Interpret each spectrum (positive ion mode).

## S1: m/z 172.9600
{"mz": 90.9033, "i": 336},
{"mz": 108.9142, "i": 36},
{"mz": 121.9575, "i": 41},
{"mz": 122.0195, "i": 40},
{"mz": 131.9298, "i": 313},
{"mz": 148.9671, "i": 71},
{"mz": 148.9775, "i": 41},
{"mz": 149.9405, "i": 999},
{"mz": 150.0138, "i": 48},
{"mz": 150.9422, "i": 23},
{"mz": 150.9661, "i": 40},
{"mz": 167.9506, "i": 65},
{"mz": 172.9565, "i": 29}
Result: Reads as inorganic or metal-containing ion. Estimated probability 0.80. It comes off at 331 s.

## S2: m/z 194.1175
{"mz": 58.0656, "i": 195} <C3H8N+ loss of C8H8O2>,
{"mz": 84.9598, "i": 54},
{"mz": 107.0490, "i": 37} <C7H7O+ loss of C4H9NO>,
{"mz": 109.9590, "i": 32},
{"mz": 129.9797, "i": 16},
{"mz": 135.0441, "i": 693} <C8H7O2+ loss of C3H9N>,
{"mz": 136.0476, "i": 38},
{"mz": 138.0662, "i": 47},
{"mz": 170.9433, "i": 38},
{"mz": 194.1175, "i": 999} <precursor>
Result: [M]+ of C11H16NO2; best candidate, uncertain: (4-carboxyphenyl)methyl-trimethylazanium, C[N+](C)(C)Cc1ccc(C(=O)O)cc1. Estimated probability 0.56. It comes off at 366 s.
Possible structures for C11H16NO2 [M]+ (probability): (4-carboxyphenyl)methyl-trimethylazanium, C[N+](C)(C)Cc1ccc(C(=O)O)cc1, p=0.56; (3-carboxyphenyl)methyl-trimethylazanium, C[N+](C)(C)Cc1cccc(C(=O)O)c1, p=0.06; other, p=0.38

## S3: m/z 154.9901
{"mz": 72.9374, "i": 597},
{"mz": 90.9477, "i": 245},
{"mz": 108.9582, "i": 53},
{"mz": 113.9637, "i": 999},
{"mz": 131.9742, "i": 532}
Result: Reads as inorganic or metal-containing ion. Estimated probability 0.80. It comes off at 358 s.

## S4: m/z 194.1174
{"mz": 58.0656, "i": 186} <C3H8N+ loss of C8H8O2>,
{"mz": 58.9608, "i": 15},
{"mz": 84.9596, "i": 42},
{"mz": 107.0489, "i": 42} <C7H7O+ loss of C4H9NO>,
{"mz": 135.0440, "i": 661} <C8H7O2+ loss of C3H9N>,
{"mz": 136.0479, "i": 16},
{"mz": 138.0660, "i": 38},
{"mz": 149.0590, "i": 14},
{"mz": 170.9433, "i": 14},
{"mz": 194.1175, "i": 999} <precursor>
Result: The ion is C11H16NO2+. This scan alone may not settle the call. Estimated probability 0.98. It comes off at 306 s.
Possible structures for C11H16NO2 [M]+ (probability): (4-carboxyphenyl)methyl-trimethylazanium, C[N+](C)(C)Cc1ccc(C(=O)O)cc1, p=0.30; other, p=0.70

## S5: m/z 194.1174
{"mz": 58.0656, "i": 188} <C3H8N+ loss of C8H8O2>,
{"mz": 84.9597, "i": 38},
{"mz": 95.0492, "i": 33} <C6H7O+ loss of C5H9NO>,
{"mz": 109.9585, "i": 18},
{"mz": 135.0440, "i": 592} <C8H7O2+ loss of C3H9N>,
{"mz": 136.0470, "i": 14},
{"mz": 138.0662, "i": 49},
{"mz": 149.0594, "i": 13},
{"mz": 167.0702, "i": 17},
{"mz": 170.9430, "i": 13},
{"mz": 188.9236, "i": 14},
{"mz": 194.1175, "i": 999} <precursor>
Result: [M]+ of C11H16NO2; best candidate, uncertain: (4-carboxyphenyl)methyl-trimethylazanium, C[N+](C)(C)Cc1ccc(C(=O)O)cc1. This scan alone may not settle the call. Estimated probability 0.62. It comes off at 336 s.
Possible structures for C11H16NO2 [M]+ (probability): (4-carboxyphenyl)methyl-trimethylazanium, C[N+](C)(C)Cc1ccc(C(=O)O)cc1, p=0.62; (3-carboxyphenyl)methyl-trimethylazanium, C[N+](C)(C)Cc1cccc(C(=O)O)c1, p=0.03; other, p=0.35

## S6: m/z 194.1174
{"mz": 58.0656, "i": 204} <C3H8N+ loss of C8H8O2>,
{"mz": 58.9609, "i": 15},
{"mz": 84.9597, "i": 18},
{"mz": 107.0492, "i": 16},
{"mz": 109.9589, "i": 58},
{"mz": 111.9679, "i": 33},
{"mz": 135.0441, "i": 583} <C8H7O2+ loss of C3H9N>,
{"mz": 136.0470, "i": 13},
{"mz": 138.0662, "i": 36},
{"mz": 149.0608, "i": 14},
{"mz": 170.9433, "i": 16},
{"mz": 194.1175, "i": 999} <precursor>
Result: The ion is C11H16NO2+. This scan alone may not settle the call. Estimated probability 0.98. It comes off at 427 s.
Possible structures for C11H16NO2 [M]+ (probability): (4-carboxyphenyl)methyl-trimethylazanium, C[N+](C)(C)Cc1ccc(C(=O)O)cc1, p=0.47; (3-carboxyphenyl)methyl-trimethylazanium, C[N+](C)(C)Cc1cccc(C(=O)O)c1, p=0.04; other, p=0.49

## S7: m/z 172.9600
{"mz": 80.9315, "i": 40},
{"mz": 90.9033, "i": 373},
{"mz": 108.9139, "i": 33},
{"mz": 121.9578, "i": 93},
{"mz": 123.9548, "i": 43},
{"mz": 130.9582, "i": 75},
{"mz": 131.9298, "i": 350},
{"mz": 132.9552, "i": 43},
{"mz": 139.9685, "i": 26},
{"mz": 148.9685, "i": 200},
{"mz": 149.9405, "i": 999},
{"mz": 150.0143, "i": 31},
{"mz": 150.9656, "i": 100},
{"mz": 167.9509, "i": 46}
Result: Reads as inorganic or metal-containing ion. Estimated probability 0.80. It comes off at 393 s.

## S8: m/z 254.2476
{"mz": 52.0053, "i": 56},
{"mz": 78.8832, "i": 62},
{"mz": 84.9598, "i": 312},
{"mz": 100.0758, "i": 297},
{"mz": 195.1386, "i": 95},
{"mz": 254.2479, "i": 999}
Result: Best ion formula, uncertain: C16H32NO+. It comes off at 307 s.

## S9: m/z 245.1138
{"mz": 57.0704, "i": 191} <C4H9+ loss of C7H12N2S2>,
{"mz": 59.9907, "i": 97} <CH2NS+ loss of C10H19NS>,
{"mz": 89.0421, "i": 21} <C4H9S+ loss of C7H12N2S>,
{"mz": 110.8934, "i": 10},
{"mz": 116.0529, "i": 405} <C5H10NS+ loss of C6H11NS>,
{"mz": 118.9665, "i": 10},
{"mz": 130.0688, "i": 13},
{"mz": 172.1155, "i": 209} <C9H18NS+ loss of C2H3NS>,
{"mz": 189.0515, "i": 76} <C7H13N2S2+ loss of C4H8>,
{"mz": 204.0878, "i": 125} <C9H18NS2+ loss of C2H3N>,
{"mz": 235.8964, "i": 12},
{"mz": 245.1142, "i": 999} <precursor>
Result: Best ion formula, uncertain: C11H21N2S2+. Estimated probability 0.84. It comes off at 457 s.

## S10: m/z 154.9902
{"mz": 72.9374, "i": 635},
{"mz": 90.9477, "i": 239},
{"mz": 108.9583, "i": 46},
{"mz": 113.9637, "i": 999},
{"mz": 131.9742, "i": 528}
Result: Reads as inorganic or metal-containing ion. Estimated probability 0.80. It comes off at 388 s.

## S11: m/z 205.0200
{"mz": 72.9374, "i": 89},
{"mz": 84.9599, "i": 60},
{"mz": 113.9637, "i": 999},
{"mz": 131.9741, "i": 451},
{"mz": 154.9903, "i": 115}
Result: Reads as inorganic or metal-containing ion. Estimated probability 0.80. It comes off at 422 s.

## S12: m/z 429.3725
{"mz": 57.0703, "i": 54} <C4H9+>,
{"mz": 69.0701, "i": 71} <C5H9+>,
{"mz": 71.0857, "i": 70} <C5H11+>,
{"mz": 81.0702, "i": 193} <C6H9+>,
{"mz": 83.0856, "i": 116} <C6H11+>,
{"mz": 95.0857, "i": 282} <C7H11+>,
{"mz": 97.1011, "i": 72} <C7H13+>,
{"mz": 107.0855, "i": 64} <C8H11+>,
{"mz": 109.1015, "i": 155} <C8H13+>,
{"mz": 159.1173, "i": 111} <C12H15+>,
{"mz": 175.1116, "i": 157} <C12H15O+>,
{"mz": 393.3537, "i": 63} <C29H45+ loss of 2 H2O>,
{"mz": 411.3624, "i": 190} <C29H47O+ loss of H2O>,
{"mz": 429.3724, "i": 999} <precursor>
Result: Tentatively CCC(CCC(C)C1CCC2C3C(=O)C=C4CC(O)CCC4(C)C3CCC12C)C(C)C or a related isomer (C29H48O2, [M+H]+). Estimated probability 0.50. It comes off at 449 s.
Possible structures for C29H48O2 [M+H]+ (probability): CCC(CCC(C)C1CCC2C3C(=O)C=C4CC(O)CCC4(C)C3CCC12C)C(C)C, p=0.27; Stigmastane-3,6-dione, CCC(CCC(C)C1CCC2C3CC(=O)C4CC(=O)CCC4(C)C3CCC12C)C(C)C, p=0.08; CCC(CCC(C)C1CCC2C3C(C=O)=C4CC(O)CCC4(C)C3CCC12C)C(C)C, p=0.04; CCC(CCC(C)C1CCC2C3C(=O)C(=O)C4CCCCC4(C)C3CCC12C)C(C)C, p=0.03; other, p=0.58

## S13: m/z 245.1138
{"mz": 57.0703, "i": 217} <C4H9+ loss of C7H12N2S2>,
{"mz": 59.9906, "i": 91} <CH2NS+ loss of C10H19NS>,
{"mz": 74.0062, "i": 19} <C2H4NS+ loss of C9H17NS>,
{"mz": 84.9595, "i": 33},
{"mz": 89.0420, "i": 18} <C4H9S+ loss of C7H12N2S>,
{"mz": 116.0528, "i": 374} <C5H10NS+ loss of C6H11NS>,
{"mz": 172.1154, "i": 240} <C9H18NS+ loss of C2H3NS>,
{"mz": 173.1970, "i": 14},
{"mz": 189.0514, "i": 78} <C7H13N2S2+ loss of C4H8>,
{"mz": 204.0877, "i": 161} <C9H18NS2+ loss of C2H3N>,
{"mz": 240.9091, "i": 33},
{"mz": 245.1140, "i": 999} <precursor>
Result: Best ion formula, uncertain: C11H21N2S2+. Estimated probability 0.84. It comes off at 336 s.

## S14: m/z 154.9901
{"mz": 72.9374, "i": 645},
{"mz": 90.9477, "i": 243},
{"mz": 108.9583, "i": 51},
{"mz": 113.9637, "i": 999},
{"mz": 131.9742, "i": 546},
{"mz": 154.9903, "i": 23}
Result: Reads as inorganic or metal-containing ion. Estimated probability 0.80. It comes off at 327 s.

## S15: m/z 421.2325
{"mz": 75.0464, "i": 39},
{"mz": 121.0907, "i": 40},
{"mz": 146.9818, "i": 418} <C2H5NaO4P+>,
{"mz": 177.0223, "i": 46},
{"mz": 188.2225, "i": 44},
{"mz": 221.0557, "i": 222} <C6H15NaO5P+>,
{"mz": 248.0972, "i": 46},
{"mz": 264.1766, "i": 52},
{"mz": 278.8755, "i": 46},
{"mz": 289.9272, "i": 45},
{"mz": 321.1442, "i": 325} <C12H27NaO6P+ loss of C6H12O>,
{"mz": 421.2331, "i": 999} <precursor>
Result: [M+Na]+ of C18H39O7P; best candidate, uncertain: Tri(butoxyethyl)phosphate, CCCCOCCOP(=O)(OCCOCCCC)OCCOCCCC. Class: Organic phosphoric acids and derivatives. Estimated probability 0.66. It comes off at 392 s.
Possible structures for C18H39O7P [M+Na]+ (probability): Tri(butoxyethyl)phosphate, CCCCOCCOP(=O)(OCCOCCCC)OCCOCCCC, p=0.71; other, p=0.29

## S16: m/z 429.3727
{"mz": 57.0703, "i": 163} <C4H9+>,
{"mz": 69.0704, "i": 175} <C5H9+>,
{"mz": 71.0859, "i": 74} <C5H11+>,
{"mz": 81.0701, "i": 350} <C6H9+>,
{"mz": 83.0858, "i": 75} <C6H11+>,
{"mz": 95.0854, "i": 265} <C7H11+>,
{"mz": 97.1010, "i": 79} <C7H13+>,
{"mz": 107.0855, "i": 69} <C8H11+>,
{"mz": 109.1012, "i": 143} <C8H13+>,
{"mz": 135.1167, "i": 71} <C10H15+>,
{"mz": 159.1163, "i": 149} <C12H15+>,
{"mz": 175.1116, "i": 92} <C12H15O+>,
{"mz": 411.3628, "i": 191} <C29H47O+ loss of H2O>,
{"mz": 429.3718, "i": 999} <precursor>
Result: Tentatively CCC(CCC(C)C1CCC2C3C(=O)C=C4CC(O)CCC4(C)C3CCC12C)C(C)C or a related isomer (C29H48O2, [M+H]+). Estimated probability 0.51. It comes off at 389 s.
Possible structures for C29H48O2 [M+H]+ (probability): CCC(CCC(C)C1CCC2C3C(=O)C=C4CC(O)CCC4(C)C3CCC12C)C(C)C, p=0.27; Stigmastane-3,6-dione, CCC(CCC(C)C1CCC2C3CC(=O)C4CC(=O)CCC4(C)C3CCC12C)C(C)C, p=0.08; CCC(CCC(C)C1CCC2C3C(C=O)=C4CC(O)CCC4(C)C3CCC12C)C(C)C, p=0.04; CCC(CCC(C)C1CCC2C3C(=O)C(=O)C4CCCCC4(C)C3CCC12C)C(C)C, p=0.03; other, p=0.58

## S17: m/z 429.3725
{"mz": 57.0703, "i": 106} <C4H9+>,
{"mz": 69.0702, "i": 142} <C5H9+>,
{"mz": 71.0858, "i": 49} <C5H11+>,
{"mz": 81.0699, "i": 185} <C6H9+>,
{"mz": 83.0856, "i": 105} <C6H11+>,
{"mz": 93.0695, "i": 38} <C7H9+>,
{"mz": 95.0855, "i": 169} <C7H11+>,
{"mz": 107.0855, "i": 57} <C8H11+>,
{"mz": 111.1170, "i": 37} <C8H15+>,
{"mz": 121.1012, "i": 52} <C9H13+>,
{"mz": 175.1118, "i": 55} <C12H15O+>,
{"mz": 393.3498, "i": 64},
{"mz": 411.3631, "i": 155} <C29H47O+ loss of H2O>,
{"mz": 429.3731, "i": 999} <precursor>
Result: Tentatively CCC(CCC(C)C1CCC2C3C(=O)C=C4CC(O)CCC4(C)C3CCC12C)C(C)C or a related isomer (C29H48O2, [M+H]+). Class: Steroids and steroid derivatives. Estimated probability 0.50. It comes off at 359 s.
Possible structures for C29H48O2 [M+H]+ (probability): CCC(CCC(C)C1CCC2C3C(=O)C=C4CC(O)CCC4(C)C3CCC12C)C(C)C, p=0.27; Stigmastane-3,6-dione, CCC(CCC(C)C1CCC2C3CC(=O)C4CC(=O)CCC4(C)C3CCC12C)C(C)C, p=0.08; CCC(CCC(C)C1CCC2C3C(C=O)=C4CC(O)CCC4(C)C3CCC12C)C(C)C, p=0.04; CCC(CCC(C)C1CCC2C3C(=O)C(=O)C4CCCCC4(C)C3CCC12C)C(C)C, p=0.03; other, p=0.58

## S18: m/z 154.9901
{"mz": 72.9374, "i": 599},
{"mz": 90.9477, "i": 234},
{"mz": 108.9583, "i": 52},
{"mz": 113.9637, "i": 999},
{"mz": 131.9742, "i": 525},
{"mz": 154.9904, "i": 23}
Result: Reads as inorganic or metal-containing ion. Estimated probability 0.80. It comes off at 419 s.

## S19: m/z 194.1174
{"mz": 58.0655, "i": 178} <C3H8N+ loss of C8H8O2>,
{"mz": 107.0489, "i": 20},
{"mz": 109.9586, "i": 40},
{"mz": 111.9681, "i": 13},
{"mz": 135.0440, "i": 587} <C8H7O2+ loss of C3H9N>,
{"mz": 138.0659, "i": 41},
{"mz": 170.9427, "i": 17},
{"mz": 188.9235, "i": 14},
{"mz": 194.1173, "i": 999} <precursor>
Result: [M]+ of C11H16NO2; best candidate, uncertain: (4-carboxyphenyl)methyl-trimethylazanium, C[N+](C)(C)Cc1ccc(C(=O)O)cc1. Estimated probability 0.57. It comes off at 457 s.
Possible structures for C11H16NO2 [M]+ (probability): (4-carboxyphenyl)methyl-trimethylazanium, C[N+](C)(C)Cc1ccc(C(=O)O)cc1, p=0.57; (3-carboxyphenyl)methyl-trimethylazanium, C[N+](C)(C)Cc1cccc(C(=O)O)c1, p=0.06; other, p=0.37

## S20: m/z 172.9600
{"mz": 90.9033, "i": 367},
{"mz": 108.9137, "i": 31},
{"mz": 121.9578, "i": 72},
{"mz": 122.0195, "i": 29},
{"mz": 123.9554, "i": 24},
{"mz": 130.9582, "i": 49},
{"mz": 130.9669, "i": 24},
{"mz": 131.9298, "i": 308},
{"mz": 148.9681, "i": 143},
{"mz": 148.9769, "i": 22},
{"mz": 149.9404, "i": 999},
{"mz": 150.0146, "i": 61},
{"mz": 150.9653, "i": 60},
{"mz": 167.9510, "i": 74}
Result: Reads as inorganic or metal-containing ion. Estimated probability 0.80. It comes off at 363 s.

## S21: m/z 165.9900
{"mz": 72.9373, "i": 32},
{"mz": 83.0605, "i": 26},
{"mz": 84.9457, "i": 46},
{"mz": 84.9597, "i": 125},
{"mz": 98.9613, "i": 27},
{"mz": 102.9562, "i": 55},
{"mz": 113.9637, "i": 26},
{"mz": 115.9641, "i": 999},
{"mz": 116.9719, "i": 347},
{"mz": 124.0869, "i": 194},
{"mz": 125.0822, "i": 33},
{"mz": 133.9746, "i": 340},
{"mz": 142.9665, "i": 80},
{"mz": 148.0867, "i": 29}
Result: Reads as inorganic or metal-containing ion. Estimated probability 0.80. It comes off at 444 s.

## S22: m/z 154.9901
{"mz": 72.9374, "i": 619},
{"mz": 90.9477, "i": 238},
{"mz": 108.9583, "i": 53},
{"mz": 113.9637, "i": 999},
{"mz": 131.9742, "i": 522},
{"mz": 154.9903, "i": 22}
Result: Reads as inorganic or metal-containing ion. Estimated probability 0.80. It comes off at 450 s.

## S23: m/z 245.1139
{"mz": 57.0703, "i": 163} <C4H9+ loss of C7H12N2S2>,
{"mz": 59.9907, "i": 115} <CH2NS+ loss of C10H19NS>,
{"mz": 74.0061, "i": 19} <C2H4NS+ loss of C9H17NS>,
{"mz": 84.9598, "i": 20},
{"mz": 116.0528, "i": 363} <C5H10NS+ loss of C6H11NS>,
{"mz": 128.1434, "i": 16} <C8H18N+ loss of C3H3NS2>,
{"mz": 148.0243, "i": 14},
{"mz": 172.1153, "i": 181} <C9H18NS+ loss of C2H3NS>,
{"mz": 189.0512, "i": 72} <C7H13N2S2+ loss of C4H8>,
{"mz": 194.9052, "i": 16},
{"mz": 204.0881, "i": 160} <C9H18NS2+ loss of C2H3N>,
{"mz": 212.9143, "i": 15},
{"mz": 240.9086, "i": 23},
{"mz": 245.1141, "i": 999} <precursor>
Result: Best ion formula, uncertain: C11H21N2S2+. Estimated probability 0.84. It comes off at 366 s.

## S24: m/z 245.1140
{"mz": 57.0704, "i": 204} <C4H9+ loss of C7H12N2S2>,
{"mz": 59.9906, "i": 115} <CH2NS+ loss of C10H19NS>,
{"mz": 74.0060, "i": 16},
{"mz": 84.9597, "i": 26},
{"mz": 84.9890, "i": 12},
{"mz": 89.0421, "i": 15},
{"mz": 116.0529, "i": 394} <C5H10NS+ loss of C6H11NS>,
{"mz": 132.9890, "i": 23} <C3H5N2S2+ loss of C8H16>,
{"mz": 172.1153, "i": 236} <C9H18NS+ loss of C2H3NS>,
{"mz": 189.0520, "i": 52} <C7H13N2S2+ loss of C4H8>,
{"mz": 204.0876, "i": 135} <C9H18NS2+ loss of C2H3N>,
{"mz": 222.8997, "i": 18},
{"mz": 240.9107, "i": 22},
{"mz": 245.1142, "i": 999} <precursor>
Result: Best ion formula, uncertain: C11H21N2S2+. Estimated probability 0.84. It comes off at 396 s.

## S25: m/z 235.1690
{"mz": 57.0703, "i": 214} <C4H9+ loss of C11H14O2>,
{"mz": 84.9597, "i": 60},
{"mz": 102.9699, "i": 17},
{"mz": 179.1068, "i": 258} <C11H15O2+ loss of C4H8>,
{"mz": 235.1692, "i": 999} <precursor>
Result: C15H23O2+; most likely C15H22O2 as [M+H]+. No structure assigned. Estimated probability 0.88. It comes off at 378 s.
Possible structures for C15H22O2 [M+H]+ (probability): 3,5-Ditert-butyl-4-hydroxybenzaldehyde, CC(C)(C)c1cc(C=O)cc(C(C)(C)C)c1O, p=0.37; 3,5-Di-tert-butylsalicylaldehyde, CC(C)(C)c1cc(C=O)c(O)c(C(C)(C)C)c1, p=0.09; 2-methylpropyl 4-tert-butylbenzoate, CC(C)COC(=O)c1ccc(C(C)(C)C)cc1, p=0.03; other, p=0.51

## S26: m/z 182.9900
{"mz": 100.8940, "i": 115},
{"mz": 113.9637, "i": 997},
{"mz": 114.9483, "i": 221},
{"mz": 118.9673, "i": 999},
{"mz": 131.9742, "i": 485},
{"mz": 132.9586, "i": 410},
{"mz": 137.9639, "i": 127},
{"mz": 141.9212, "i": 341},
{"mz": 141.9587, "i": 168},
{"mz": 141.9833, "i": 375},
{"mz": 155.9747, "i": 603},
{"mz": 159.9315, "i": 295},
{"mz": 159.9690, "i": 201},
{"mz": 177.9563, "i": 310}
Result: Reads as inorganic or metal-containing ion. Estimated probability 0.80. It comes off at 441 s.

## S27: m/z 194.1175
{"mz": 58.0656, "i": 205} <C3H8N+ loss of C8H8O2>,
{"mz": 84.9596, "i": 39},
{"mz": 107.0493, "i": 18},
{"mz": 109.9586, "i": 51},
{"mz": 111.9684, "i": 15},
{"mz": 135.0440, "i": 637} <C8H7O2+ loss of C3H9N>,
{"mz": 136.0480, "i": 14},
{"mz": 138.0658, "i": 46},
{"mz": 194.1175, "i": 999} <precursor>
Result: [M]+ of C11H16NO2; best candidate, uncertain: (4-carboxyphenyl)methyl-trimethylazanium, C[N+](C)(C)Cc1ccc(C(=O)O)cc1. Estimated probability 0.57. It comes off at 396 s.
Possible structures for C11H16NO2 [M]+ (probability): (4-carboxyphenyl)methyl-trimethylazanium, C[N+](C)(C)Cc1ccc(C(=O)O)cc1, p=0.57; (3-carboxyphenyl)methyl-trimethylazanium, C[N+](C)(C)Cc1cccc(C(=O)O)c1, p=0.06; other, p=0.37

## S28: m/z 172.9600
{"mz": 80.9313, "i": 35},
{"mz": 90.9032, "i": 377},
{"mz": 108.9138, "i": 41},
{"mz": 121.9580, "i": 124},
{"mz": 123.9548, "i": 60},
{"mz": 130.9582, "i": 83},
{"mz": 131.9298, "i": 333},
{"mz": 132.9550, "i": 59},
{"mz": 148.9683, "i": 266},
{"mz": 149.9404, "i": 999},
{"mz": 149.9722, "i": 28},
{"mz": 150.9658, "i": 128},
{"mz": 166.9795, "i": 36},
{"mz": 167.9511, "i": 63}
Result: Reads as inorganic or metal-containing ion. Estimated probability 0.80. It comes off at 429 s.

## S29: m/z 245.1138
{"mz": 55.0546, "i": 13},
{"mz": 57.0703, "i": 191} <C4H9+ loss of C7H12N2S2>,
{"mz": 59.9907, "i": 94} <CH2NS+ loss of C10H19NS>,
{"mz": 84.9600, "i": 13},
{"mz": 89.0418, "i": 15},
{"mz": 116.0529, "i": 386} <C5H10NS+ loss of C6H11NS>,
{"mz": 117.0558, "i": 13},
{"mz": 128.1433, "i": 22} <C8H18N+ loss of C3H3NS2>,
{"mz": 132.9893, "i": 17} <C3H5N2S2+ loss of C8H16>,
{"mz": 172.1156, "i": 243} <C9H18NS+ loss of C2H3NS>,
{"mz": 189.0514, "i": 62} <C7H13N2S2+ loss of C4H8>,
{"mz": 204.0872, "i": 165} <C9H18NS2+ loss of C2H3N>,
{"mz": 240.9094, "i": 16},
{"mz": 245.1142, "i": 999} <precursor>
Result: Best ion formula, uncertain: C11H21N2S2+. Estimated probability 0.84. It comes off at 426 s.

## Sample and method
Instrument: Q Exactive
Study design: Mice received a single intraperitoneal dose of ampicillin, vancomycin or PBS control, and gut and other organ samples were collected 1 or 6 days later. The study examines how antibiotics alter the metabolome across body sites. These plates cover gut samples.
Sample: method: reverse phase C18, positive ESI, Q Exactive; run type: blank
Study: ABX 3D Mouse Plates 1-16
Keywords: 3DMouse
Repository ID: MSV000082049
